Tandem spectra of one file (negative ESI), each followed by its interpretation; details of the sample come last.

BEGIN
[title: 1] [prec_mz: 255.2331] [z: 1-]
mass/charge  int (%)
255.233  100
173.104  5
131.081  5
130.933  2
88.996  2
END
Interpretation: Composition C16H31O2-; not identified further. RT 0.5 min.

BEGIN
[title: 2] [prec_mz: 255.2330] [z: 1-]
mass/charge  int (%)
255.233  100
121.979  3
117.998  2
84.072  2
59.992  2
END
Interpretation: Composition C16H31O2-; not identified further. RT 0.9 min.

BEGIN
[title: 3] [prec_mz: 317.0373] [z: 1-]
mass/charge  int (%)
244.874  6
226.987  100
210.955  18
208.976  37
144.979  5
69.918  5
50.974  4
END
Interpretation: Likely inorganic or metal-containing ion. RT 1.0 min.

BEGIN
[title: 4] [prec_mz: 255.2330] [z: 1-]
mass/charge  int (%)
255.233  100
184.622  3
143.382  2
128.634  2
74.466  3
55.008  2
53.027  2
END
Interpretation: Ion formula probably C16H31O2-. A better scan would help confirm this. RT 1.1 min.

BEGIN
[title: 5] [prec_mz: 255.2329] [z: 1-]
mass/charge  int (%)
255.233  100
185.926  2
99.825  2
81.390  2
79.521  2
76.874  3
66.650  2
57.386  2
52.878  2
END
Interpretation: Ion formula probably C16H31O2-. A better scan would help confirm this. RT 1.2 min.

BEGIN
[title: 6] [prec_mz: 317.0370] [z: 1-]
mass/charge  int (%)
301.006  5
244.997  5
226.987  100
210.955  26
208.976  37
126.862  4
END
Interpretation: Likely inorganic or metal-containing ion. RT 1.4 min.

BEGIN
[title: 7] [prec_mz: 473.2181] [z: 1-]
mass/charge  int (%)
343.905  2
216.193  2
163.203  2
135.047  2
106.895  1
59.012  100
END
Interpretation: Ion formula probably C26H33O8-. A better scan would help confirm this. RT 1.4 min.

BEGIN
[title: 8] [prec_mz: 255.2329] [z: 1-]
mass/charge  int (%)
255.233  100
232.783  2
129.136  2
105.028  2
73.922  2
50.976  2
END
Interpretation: Ion formula probably C16H31O2-. RT 1.5 min.

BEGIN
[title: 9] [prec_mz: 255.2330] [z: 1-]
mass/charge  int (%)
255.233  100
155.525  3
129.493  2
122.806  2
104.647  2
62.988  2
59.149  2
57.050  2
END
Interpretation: Ion formula probably C16H31O2-. A better scan would help confirm this. RT 1.8 min.

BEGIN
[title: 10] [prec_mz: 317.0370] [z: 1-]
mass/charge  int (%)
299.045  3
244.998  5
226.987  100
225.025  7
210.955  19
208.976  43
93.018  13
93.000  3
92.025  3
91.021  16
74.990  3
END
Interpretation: Likely inorganic or metal-containing ion. RT 2.0 min.

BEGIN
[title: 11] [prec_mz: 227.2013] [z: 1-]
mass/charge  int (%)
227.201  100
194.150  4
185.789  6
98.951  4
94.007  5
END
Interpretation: Ion formula probably C14H27O2-. RT 2.1 min.

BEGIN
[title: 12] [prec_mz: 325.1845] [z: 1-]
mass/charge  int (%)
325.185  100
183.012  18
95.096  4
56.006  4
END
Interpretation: Ion formula probably C18H29O3S-. RT 2.1 min.

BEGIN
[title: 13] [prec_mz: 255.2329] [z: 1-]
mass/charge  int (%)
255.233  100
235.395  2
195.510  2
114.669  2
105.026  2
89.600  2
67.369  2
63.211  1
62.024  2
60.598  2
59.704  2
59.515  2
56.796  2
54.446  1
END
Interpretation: Ion formula probably C16H31O2-. A better scan would help confirm this. RT 2.2 min.

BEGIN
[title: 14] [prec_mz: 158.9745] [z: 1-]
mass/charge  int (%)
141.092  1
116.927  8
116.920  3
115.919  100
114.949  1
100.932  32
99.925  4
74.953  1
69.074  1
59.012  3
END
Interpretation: Likely inorganic or metal-containing ion. RT 2.3 min.

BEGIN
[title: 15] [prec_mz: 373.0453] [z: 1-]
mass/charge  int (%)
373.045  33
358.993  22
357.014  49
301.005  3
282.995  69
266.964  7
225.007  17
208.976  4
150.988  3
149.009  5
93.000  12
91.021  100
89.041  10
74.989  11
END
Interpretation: Candidate ion formulas, none certain: C12H13N4O8S- (80% of fragment height). RT 2.3 min.

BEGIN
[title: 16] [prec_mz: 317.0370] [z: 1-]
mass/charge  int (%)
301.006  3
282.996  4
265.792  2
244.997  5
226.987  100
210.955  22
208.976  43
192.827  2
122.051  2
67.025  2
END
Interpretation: Likely inorganic or metal-containing ion. RT 2.3 min.

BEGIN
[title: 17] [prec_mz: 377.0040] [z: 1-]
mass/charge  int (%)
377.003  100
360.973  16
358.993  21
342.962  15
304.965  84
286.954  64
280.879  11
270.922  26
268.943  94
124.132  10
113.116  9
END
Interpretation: Likely inorganic or metal-containing ion. RT 2.3 min.

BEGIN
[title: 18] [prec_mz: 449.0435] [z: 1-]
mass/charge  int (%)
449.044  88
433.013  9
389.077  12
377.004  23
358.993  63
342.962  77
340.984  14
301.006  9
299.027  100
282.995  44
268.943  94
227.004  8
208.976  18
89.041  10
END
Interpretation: Candidate ion formulas, none certain: C14H17N4O9S2- (94% of fragment height). RT 2.4 min.

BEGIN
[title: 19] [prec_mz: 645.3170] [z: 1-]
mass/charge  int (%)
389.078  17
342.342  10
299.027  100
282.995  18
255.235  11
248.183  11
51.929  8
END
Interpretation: Candidate ion formulas, none certain: C28H55O12P2- (91% of fragment height). RT 2.4 min.

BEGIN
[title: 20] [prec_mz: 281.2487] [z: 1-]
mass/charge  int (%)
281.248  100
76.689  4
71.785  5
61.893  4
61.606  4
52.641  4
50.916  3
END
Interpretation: Ion formula probably C18H33O2-. A better scan would help confirm this. RT 2.4 min.

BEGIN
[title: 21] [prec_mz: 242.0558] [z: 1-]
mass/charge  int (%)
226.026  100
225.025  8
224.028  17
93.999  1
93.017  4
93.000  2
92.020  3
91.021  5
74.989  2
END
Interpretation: Candidate ion formulas, none certain: C12H8N3O3- (38% of fragment height). RT 2.4 min.

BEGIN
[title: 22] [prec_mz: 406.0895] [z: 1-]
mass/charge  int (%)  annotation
377.414  46
316.041  100  C14H10N3O4S- (C4H10S lost)
312.123  41  C18H18NO4- (H2N2S2 lost)
279.876  37
121.154  35
END
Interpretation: Tentatively Razupenem, CC1C=C(c2csc(SC3=C(C(=O)O)N4C(=O)C(C(C)O)C4C3C)n2)CN1 (C18H21N3O4S2, [M-H]-). RT 2.5 min.

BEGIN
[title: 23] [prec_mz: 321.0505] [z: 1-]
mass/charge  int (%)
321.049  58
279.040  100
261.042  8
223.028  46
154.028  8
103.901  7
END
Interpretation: Candidate ion formulas, none certain: C10H14N2O8P- (90% of fragment height). Mass differences fit C2H2O to 279.040. RT 2.6 min.

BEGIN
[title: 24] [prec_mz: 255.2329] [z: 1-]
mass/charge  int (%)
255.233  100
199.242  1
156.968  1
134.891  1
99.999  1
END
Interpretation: Ion formula probably C16H31O2-. RT 2.6 min.

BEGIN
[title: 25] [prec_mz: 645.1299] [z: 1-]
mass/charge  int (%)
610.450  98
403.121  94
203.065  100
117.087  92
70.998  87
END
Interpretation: Ion formula probably C26H29O19-. A better scan would help confirm this. Much of the strong signal is not assigned to this ion. RT 2.6 min.

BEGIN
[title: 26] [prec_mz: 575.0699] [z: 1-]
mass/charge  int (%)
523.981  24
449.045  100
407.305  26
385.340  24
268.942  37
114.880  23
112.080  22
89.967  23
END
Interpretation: Candidate ion formulas, none certain: C17H25N2O16P2- (46% of fragment height). RT 2.6 min.

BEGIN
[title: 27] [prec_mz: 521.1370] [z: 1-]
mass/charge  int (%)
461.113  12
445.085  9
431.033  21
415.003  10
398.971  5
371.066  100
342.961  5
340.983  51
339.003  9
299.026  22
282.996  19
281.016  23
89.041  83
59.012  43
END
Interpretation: Candidate ion formulas, none certain: C28H21ClF3N4O- (90% of fragment height). RT 2.7 min.

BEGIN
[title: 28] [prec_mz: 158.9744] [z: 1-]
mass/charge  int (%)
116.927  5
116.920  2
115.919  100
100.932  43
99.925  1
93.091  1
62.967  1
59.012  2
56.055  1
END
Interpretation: Likely inorganic or metal-containing ion. RT 2.7 min.

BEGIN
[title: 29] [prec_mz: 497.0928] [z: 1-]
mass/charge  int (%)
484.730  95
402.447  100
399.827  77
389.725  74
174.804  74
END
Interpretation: Likely inorganic or metal-containing ion. RT 2.7 min.

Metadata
Organism or sample type: Homo sapiens
MS platform: Thermo Scientific Q Exactive Orbitrap
Treatment: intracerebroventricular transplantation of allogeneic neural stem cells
Material: cerebrospinal fluid
Time: 1 month after transplantation
Method: lipidomics negative mode
Clinical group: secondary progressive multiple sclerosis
Sample metadata: time group: FU1
Title: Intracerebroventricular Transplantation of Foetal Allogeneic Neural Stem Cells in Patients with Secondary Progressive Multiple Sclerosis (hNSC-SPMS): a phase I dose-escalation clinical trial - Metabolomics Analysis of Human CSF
